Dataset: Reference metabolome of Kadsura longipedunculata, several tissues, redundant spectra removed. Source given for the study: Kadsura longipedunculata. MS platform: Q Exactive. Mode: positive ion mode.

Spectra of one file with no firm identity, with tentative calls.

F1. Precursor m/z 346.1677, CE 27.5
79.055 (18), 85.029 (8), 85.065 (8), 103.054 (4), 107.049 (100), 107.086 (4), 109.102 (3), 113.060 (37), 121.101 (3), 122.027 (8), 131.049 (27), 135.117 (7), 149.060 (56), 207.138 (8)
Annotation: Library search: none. Candidate ion formulas, none certain: C16H28NO5S+ (score 0.81, explains 95%). If right, neutral C16H27NO5S, [M+H]+. Assuming C16H28NO5S+: peaks explained: 207.138 C13H19O2+, 149.060 C9H9O2+, 135.117 C10H15+, 131.049 C9H7O+, 122.027 C3H8NO2S+, 113.060 C6H9O2+, 107.049 C7H7O+, 103.054 C8H7+, 85.065 C5H9O+, 85.029 C4H5O2+, 79.055 C6H7+.

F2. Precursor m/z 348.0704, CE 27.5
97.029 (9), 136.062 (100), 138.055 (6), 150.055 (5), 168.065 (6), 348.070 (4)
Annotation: Likely adenosine 5'-monophosphate, Nc1ncnc2c1ncn2C1OC(COP(=O)(O)O)C(O)C1O (C10H14N5O7P, [M+H]+). Class: Purine nucleotides. (p = 0.76).
Assigned peaks: 97.029 C5H5O2+; 136.062 C5H6N5+ protonated adenine; 348.070 precursor
Possible structures for C10H14N5O7P [M+H]+ (probability): adenosine 5'-monophosphate, Nc1ncnc2c1ncn2C1OC(COP(=O)(O)O)C(O)C1O, p=0.76; 2'-Adenylic acid, Nc1ncnc2c1ncn2C1OC(CO)C(O)C1OP(=O)(O)O, p=0.05; 3'-AMP, Nc1ncnc2c1ncn2C1OC(CO)C(OP(=O)(O)O)C1O, p=0.04; 7-(5-O-phosphono-ribofuranosyl)-7H-purin-2-amine, N=c1nc2ncn(C3OC(COP(=O)(O)O)C(O)C3O)c2c[nH]1, p=0.03; other, p=0.12

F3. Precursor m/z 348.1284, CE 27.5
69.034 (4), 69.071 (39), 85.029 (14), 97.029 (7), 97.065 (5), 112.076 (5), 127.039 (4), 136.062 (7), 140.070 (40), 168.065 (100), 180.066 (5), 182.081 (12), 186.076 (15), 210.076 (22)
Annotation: C14H22NO9+; most likely C14H21NO9 as [M+H]+. No structure assigned. (p = 0.86).
Assigned peaks: 69.071 C5H9+; 85.029 C4H5O2+; 97.029 C5H5O2+; 97.065 C6H9O+; 112.076 C6H10NO+; 140.070 C7H10NO2+; 168.065 C8H10NO3+; 180.066 C9H10NO3+; 182.081 C9H12NO3+; 186.076 C8H12NO4+; 210.076 C10H12NO4+

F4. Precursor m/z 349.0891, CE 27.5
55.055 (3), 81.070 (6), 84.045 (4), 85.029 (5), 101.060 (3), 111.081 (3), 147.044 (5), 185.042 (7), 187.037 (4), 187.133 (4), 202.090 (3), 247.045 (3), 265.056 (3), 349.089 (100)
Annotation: [M+Na]+ of C15H18O8; a weak lead is O=C(O)C=Cc1ccc(OC2OC(CO)C(O)C(O)C2O)cc1 or something close to it. (p = 0.56).
Assigned peaks: 55.055 C4H7+; 81.070 C6H9+; 85.029 C4H5O2+; 101.060 C5H9O2+; 111.081 C7H11O+; 147.044 C9H7O2+; 185.042 C6H10NaO5+; 187.037 C9H8NaO3+; 247.045 C9H11O8+; 349.089 precursor
Possible structures for C15H18O8 [M+Na]+ (probability): O=C(O)C=Cc1ccc(OC2OC(CO)C(O)C(O)C2O)cc1, p=0.56; Coumaroyl Hexoside, O=C(C=Cc1ccc(O)cc1)OC1OC(CO)C(O)C(O)C1O, p=0.03; O=C(C=Cc1ccccc1)C1(OO)OC(CO)C(O)C(O)C1O, p=0.03; other, p=0.38

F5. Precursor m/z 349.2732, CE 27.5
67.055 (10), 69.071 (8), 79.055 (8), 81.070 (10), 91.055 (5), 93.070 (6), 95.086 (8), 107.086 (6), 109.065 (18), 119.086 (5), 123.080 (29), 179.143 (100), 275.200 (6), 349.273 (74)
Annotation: [M+H]+ of C22H36O3; a weak lead is 12,15-Epoxy-13,14-dimethyleicosa-10,12,14-trienoic acid, CCCCCc1oc(C=CCCCCCCCCC(=O)O)c(C)c1C or something close to it. (p = 0.54).
Assigned peaks: 67.055 C5H7+; 69.071 C5H9+; 79.055 C6H7+; 81.070 C6H9+; 91.055 C7H7+; 93.070 C7H9+; 95.086 C7H11+; 107.086 C8H11+; 109.065 C7H9O+; 119.086 C9H11+; 123.080 C8H11O+; 179.143 C12H19O+; 275.200 C18H27O2+; 349.273 precursor
Possible structures for C22H36O3 [M+H]+ (probability): 12,15-Epoxy-13,14-dimethyleicosa-10,12,14-trienoic acid, CCCCCc1oc(C=CCCCCCCCCC(=O)O)c(C)c1C, p=0.54; other, p=0.46

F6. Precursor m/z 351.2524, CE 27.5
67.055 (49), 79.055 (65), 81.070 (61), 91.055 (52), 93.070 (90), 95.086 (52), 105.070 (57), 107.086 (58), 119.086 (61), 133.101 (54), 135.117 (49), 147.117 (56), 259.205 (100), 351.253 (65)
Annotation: C21H35O4+; most likely C21H34O4 as [M+H]+. No structure assigned. (p = 0.93).
Assigned peaks: 67.055 C5H7+; 79.055 C6H7+; 81.070 C6H9+; 91.055 C7H7+; 93.070 C7H9+; 95.086 C7H11+; 105.070 C8H9+; 107.086 C8H11+; 119.086 C9H11+; 133.101 C10H13+; 135.117 C10H15+; 147.117 C11H15+; 259.205 C18H27O+; 351.253 precursor

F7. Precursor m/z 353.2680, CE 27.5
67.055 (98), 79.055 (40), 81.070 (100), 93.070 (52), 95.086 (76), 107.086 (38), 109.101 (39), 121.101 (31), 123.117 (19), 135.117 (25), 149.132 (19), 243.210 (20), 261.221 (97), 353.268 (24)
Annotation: A weak lead: MG 18:3, C21H36O4, [M+H]+. (p = 0.57).
Assigned peaks: 67.055 C5H7+; 79.055 C6H7+; 81.070 C6H9+; 93.070 C7H9+; 95.086 C7H11+; 107.086 C8H11+; 109.101 C8H13+; 121.101 C9H13+; 123.117 C9H15+; 135.117 C10H15+; 149.132 C11H17+; 243.210 C18H27+; 261.221 C18H29O+; 353.268 precursor

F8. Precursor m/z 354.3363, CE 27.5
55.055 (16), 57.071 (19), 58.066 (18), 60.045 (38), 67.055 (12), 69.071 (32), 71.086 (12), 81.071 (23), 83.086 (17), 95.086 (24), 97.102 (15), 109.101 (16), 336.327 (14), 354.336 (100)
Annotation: C22H44NO2+; most likely C22H43NO2 as [M+H]+. No structure assigned. (p = 0.75).
Assigned peaks: 55.055 C4H7+; 57.071 C4H9+; 58.066 C3H8N+; 60.045 C2H6NO+; 67.055 C5H7+; 69.071 C5H9+; 71.086 C5H11+; 81.071 C6H9+; 83.086 C6H11+; 95.086 C7H11+; 97.102 C7H13+; 109.101 C8H13+; 336.327 C22H42NO+; 354.336 precursor

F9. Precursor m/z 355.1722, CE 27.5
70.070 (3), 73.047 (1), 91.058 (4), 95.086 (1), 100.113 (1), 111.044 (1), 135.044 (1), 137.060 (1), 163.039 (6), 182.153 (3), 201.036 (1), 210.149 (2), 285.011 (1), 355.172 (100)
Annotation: Tentative composition C16H28NaO7+. This spectrum alone may not be enough to confirm it. (p = 0.67).
Assigned peaks: 95.086 C7H11+; 111.044 C6H7O2+; 135.044 C8H7O2+; 137.060 C8H9O2+; 163.039 C9H7O3+; 201.036 C6H10NaO6+; 355.172 precursor

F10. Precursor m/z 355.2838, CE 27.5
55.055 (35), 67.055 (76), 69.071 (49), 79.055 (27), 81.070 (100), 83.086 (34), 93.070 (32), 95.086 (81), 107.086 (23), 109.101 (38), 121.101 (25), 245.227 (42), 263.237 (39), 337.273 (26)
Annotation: C21H39O4+; most likely C21H38O4 as [M+H]+. No structure assigned. (p = 0.97).
Assigned peaks: 55.055 C4H7+; 67.055 C5H7+; 69.071 C5H9+; 79.055 C6H7+; 81.070 C6H9+; 83.086 C6H11+; 93.070 C7H9+; 95.086 C7H11+; 107.086 C8H11+; 109.101 C8H13+; 121.101 C9H13+; 245.227 C18H29+; 263.237 C18H31O+; 337.273 C21H37O3+

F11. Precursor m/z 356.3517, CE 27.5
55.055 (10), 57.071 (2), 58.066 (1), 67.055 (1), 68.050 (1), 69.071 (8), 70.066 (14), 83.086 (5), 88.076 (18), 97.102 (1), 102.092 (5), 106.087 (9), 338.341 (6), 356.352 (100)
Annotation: [M+H]+ of C22H45NO2; probably n-oleyldiethanolamine, CCCCCCCCC=CCCCCCCCCN(CCO)CCO or a near isomer. (p = 0.72).
Assigned peaks: 55.055 C4H7+; 57.071 C4H9+; 69.071 C5H9+; 70.066 C4H8N+; 83.086 C6H11+; 88.076 C4H10NO+; 97.102 C7H13+; 102.092 C5H12NO+; 106.087 C4H12NO2+; 338.341 C22H44NO+; 356.352 precursor
Possible structures for C22H45NO2 [M+H]+ (probability): n-oleyldiethanolamine, CCCCCCCCC=CCCCCCCCCN(CCO)CCO, p=0.72; other, p=0.28

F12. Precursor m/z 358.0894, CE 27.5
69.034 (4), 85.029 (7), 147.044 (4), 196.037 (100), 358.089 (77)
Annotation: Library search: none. Candidate ion formulas, none certain: C16H17NNaO7+ (score 0.44, explains 74%). Mass differences fit C6H10O5 to 196.037. Fragments with one fitting formula: 85.029 C4H5O2+.

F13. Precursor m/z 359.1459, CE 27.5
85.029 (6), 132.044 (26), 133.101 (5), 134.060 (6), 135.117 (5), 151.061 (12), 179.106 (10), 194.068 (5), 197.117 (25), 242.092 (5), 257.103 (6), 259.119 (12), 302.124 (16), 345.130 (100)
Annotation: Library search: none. Candidate ion formulas, none certain: C16H19N6O4+ (score 0.42, explains 97%). Fragments with one fitting formula: 151.061 C6H7N4O+, 135.117 C10H15+, 133.101 C10H13+, 85.029 C4H5O2+.

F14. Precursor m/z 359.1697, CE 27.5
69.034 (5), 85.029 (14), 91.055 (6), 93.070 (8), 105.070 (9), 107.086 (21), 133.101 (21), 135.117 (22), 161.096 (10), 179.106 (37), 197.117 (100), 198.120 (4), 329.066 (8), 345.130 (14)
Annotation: [M+H]+ of C17H26O8; a weak lead is CC1(C)CC(OC2OC(CO)C(O)C(O)C2O)CC2(C)OC(=O)C=C12 or something close to it. Class: Organooxygen compounds. (p = 0.59).
Assigned peaks: 69.034 C4H5O+; 85.029 C4H5O2+; 91.055 C7H7+; 93.070 C7H9+; 105.070 C8H9+; 107.086 C8H11+; 133.101 C10H13+; 135.117 C10H15+; 161.096 C11H13O+; 179.106 C11H15O2+; 197.117 C11H17O3+
Possible structures for C17H26O8 [M+H]+ (probability): CC1(C)CC(OC2OC(CO)C(O)C(O)C2O)CC2(C)OC(=O)C=C12, p=0.59; other, p=0.41

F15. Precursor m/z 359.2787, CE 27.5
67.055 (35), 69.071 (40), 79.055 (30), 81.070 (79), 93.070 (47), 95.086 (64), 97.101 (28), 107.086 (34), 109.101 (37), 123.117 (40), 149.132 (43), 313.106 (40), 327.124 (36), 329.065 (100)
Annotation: C20H39O5+; most likely C20H38O5 as [M+H]+. No structure assigned. (p = 0.92).
Assigned peaks: 67.055 C5H7+; 69.071 C5H9+; 79.055 C6H7+; 81.070 C6H9+; 93.070 C7H9+; 95.086 C7H11+; 97.101 C7H13+; 107.086 C8H11+; 109.101 C8H13+; 123.117 C9H15+; 149.132 C11H17+
